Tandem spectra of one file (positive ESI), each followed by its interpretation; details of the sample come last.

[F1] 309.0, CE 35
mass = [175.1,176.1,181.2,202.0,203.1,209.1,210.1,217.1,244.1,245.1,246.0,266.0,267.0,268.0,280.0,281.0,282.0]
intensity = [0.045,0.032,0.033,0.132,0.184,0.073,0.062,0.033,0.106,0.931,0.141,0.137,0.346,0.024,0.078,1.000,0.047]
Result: Reads as siloxane background ion. A better scan would help confirm this. RT 3.7 min.

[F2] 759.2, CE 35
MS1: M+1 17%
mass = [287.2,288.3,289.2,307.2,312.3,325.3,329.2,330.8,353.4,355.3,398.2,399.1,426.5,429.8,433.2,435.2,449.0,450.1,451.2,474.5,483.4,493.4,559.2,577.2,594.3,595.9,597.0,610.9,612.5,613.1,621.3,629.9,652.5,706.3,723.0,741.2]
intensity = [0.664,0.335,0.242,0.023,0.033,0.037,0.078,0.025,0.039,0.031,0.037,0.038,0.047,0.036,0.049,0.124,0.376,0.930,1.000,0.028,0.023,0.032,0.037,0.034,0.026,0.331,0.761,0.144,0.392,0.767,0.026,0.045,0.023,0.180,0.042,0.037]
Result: Best ion formula, uncertain: C33H41O20+. What was isolated is the M+2 isotope of that ion. RT 17.2 min.

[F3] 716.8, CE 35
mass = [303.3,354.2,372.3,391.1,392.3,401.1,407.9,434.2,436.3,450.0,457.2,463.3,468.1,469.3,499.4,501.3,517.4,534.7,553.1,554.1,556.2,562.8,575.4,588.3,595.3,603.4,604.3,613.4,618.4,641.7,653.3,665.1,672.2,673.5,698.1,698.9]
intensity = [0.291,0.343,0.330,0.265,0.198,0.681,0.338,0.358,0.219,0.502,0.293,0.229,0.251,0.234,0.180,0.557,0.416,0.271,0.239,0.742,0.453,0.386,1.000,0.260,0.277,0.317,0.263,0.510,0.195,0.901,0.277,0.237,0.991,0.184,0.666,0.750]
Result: Reads as multiply charged ion. Another ion of the same compound would help confirm this. RT 18.9 min.

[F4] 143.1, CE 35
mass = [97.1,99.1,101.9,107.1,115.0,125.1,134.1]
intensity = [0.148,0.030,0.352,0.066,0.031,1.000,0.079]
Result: Best ion formula, uncertain: C7H15N2O+. The spectrum may be mixed. RT 24.6 min.

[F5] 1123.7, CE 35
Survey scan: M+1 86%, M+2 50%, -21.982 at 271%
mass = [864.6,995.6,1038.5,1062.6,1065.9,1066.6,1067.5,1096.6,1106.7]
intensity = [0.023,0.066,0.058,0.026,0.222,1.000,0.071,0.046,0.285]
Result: [M+Na]+ of C60H92N8O11; a weak lead is Aureobasidin A, CCC(C)C1NC(=O)C2CCCN2C(=O)C(Cc2ccccc2)N(C)C(=O)C(Cc2ccccc2)NC(=O)C(C(C)C)N(C)C(=O)C(C(C)CC)OC(=O)C(C(C)(C)O)N(C)C(=O)C(CC(C)C)NC(=O)C(C(C)C)N(C)C1=O or something close to it. Another ion of the same compound would help confirm this. RT 28.1 min.

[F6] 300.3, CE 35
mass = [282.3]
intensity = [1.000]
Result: Best ion formula, uncertain: C18H38NO2+. RT 32.8 min.

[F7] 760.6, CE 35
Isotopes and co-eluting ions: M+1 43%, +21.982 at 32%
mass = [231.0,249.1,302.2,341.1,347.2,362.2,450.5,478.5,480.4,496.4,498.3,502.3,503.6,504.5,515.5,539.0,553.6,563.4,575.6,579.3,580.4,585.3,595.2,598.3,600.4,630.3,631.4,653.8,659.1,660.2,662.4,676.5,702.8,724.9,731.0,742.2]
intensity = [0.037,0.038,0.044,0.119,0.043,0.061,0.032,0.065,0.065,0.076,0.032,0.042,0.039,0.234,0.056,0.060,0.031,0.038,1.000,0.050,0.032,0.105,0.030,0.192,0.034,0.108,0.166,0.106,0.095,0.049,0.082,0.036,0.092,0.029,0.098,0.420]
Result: Tentatively the lipid PC 34:1 (C42H83NO8P, [M]+). A better scan would help confirm this. RT 33.8 min.

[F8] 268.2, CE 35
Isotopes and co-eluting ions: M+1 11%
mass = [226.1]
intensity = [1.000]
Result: [M+H]+ of C14H21NO4; a weak lead is diethofencarb, CCOc1ccc(NC(=O)OC(C)C)cc1OCC or something close to it. RT 36.7 min.
Ranked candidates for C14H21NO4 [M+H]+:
  diethofencarb, CCOc1ccc(NC(=O)OC(C)C)cc1OCC (0.32)
  none of these (0.68)

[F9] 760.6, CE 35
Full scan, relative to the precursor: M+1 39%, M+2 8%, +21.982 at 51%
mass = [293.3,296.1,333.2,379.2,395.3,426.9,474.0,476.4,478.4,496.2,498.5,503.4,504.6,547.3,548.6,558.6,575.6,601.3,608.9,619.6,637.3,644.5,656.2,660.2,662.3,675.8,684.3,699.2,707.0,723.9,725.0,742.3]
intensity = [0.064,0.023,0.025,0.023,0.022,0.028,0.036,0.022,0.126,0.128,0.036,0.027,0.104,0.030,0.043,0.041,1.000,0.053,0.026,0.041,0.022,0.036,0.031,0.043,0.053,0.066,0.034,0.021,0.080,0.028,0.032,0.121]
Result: Best ion formula, uncertain: C42H83NO8P+. A better scan would help confirm this. RT 37.8 min.

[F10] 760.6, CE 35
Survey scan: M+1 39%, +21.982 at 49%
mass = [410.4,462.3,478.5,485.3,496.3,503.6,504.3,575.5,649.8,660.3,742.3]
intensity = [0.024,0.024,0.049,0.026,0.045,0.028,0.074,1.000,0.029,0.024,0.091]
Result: Tentatively the lipid PC 34:1 (C42H82NO8P, [M+H]+). A better scan would help confirm this. RT 43.8 min.

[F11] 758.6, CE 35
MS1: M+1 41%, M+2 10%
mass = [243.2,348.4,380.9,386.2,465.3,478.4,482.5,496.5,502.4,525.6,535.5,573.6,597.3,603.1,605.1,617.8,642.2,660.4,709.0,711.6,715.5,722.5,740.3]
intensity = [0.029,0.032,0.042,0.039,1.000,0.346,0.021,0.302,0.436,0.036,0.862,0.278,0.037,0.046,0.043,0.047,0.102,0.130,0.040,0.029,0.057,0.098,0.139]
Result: Best ion formula, uncertain: C42H81NO8P+. RT 44.3 min.

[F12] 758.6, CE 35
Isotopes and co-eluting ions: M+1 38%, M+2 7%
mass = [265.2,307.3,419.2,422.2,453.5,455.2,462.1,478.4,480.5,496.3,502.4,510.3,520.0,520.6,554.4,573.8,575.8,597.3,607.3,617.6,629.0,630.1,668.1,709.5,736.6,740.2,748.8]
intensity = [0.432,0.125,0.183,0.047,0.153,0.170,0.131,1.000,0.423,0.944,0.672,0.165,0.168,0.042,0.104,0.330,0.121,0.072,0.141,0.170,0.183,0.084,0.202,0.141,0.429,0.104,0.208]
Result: Best ion formula, uncertain: C42H81NO8P+. RT 48.9 min.

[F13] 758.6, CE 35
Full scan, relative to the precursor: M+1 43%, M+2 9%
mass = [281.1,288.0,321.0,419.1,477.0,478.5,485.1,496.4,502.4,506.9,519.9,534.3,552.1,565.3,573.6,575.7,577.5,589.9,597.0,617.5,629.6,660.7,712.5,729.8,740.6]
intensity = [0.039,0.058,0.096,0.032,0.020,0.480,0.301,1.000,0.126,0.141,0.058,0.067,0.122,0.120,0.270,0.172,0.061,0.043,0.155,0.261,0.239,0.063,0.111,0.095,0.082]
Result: Best ion formula, uncertain: C42H81NO8P+. RT 49.6 min.

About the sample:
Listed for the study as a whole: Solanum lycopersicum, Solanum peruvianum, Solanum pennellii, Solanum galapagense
Acquired on: LTQ-FT (Thermo Fisher Scientific)
Sample: organism: Solanum lycopersicum; cultivar: Micro-Tom; tissue: fruit
Dataset: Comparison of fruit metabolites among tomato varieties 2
